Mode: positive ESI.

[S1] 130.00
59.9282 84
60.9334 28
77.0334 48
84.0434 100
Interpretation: Likely inorganic or metal-containing ion. A better scan would help confirm this. Eluted at 11.4 min.

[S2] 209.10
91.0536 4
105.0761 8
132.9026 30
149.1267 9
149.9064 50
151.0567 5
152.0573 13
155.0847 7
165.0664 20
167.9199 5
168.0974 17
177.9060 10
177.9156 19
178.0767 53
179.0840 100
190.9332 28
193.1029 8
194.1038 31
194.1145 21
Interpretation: Likely inorganic or metal-containing ion. A better scan would help confirm this. Eluted at 11.4 min.

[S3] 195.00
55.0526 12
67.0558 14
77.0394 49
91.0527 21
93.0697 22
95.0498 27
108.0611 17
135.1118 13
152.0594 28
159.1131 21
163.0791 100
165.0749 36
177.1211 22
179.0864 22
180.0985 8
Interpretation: Unknown. Eluted at 11.4 min.

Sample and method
Species: Mus musculus
Acquired on: ABI Sciex 5600 TripleTOF
Genotype: wild type
Treatment: none (chow diet)
Material: serum
Sample: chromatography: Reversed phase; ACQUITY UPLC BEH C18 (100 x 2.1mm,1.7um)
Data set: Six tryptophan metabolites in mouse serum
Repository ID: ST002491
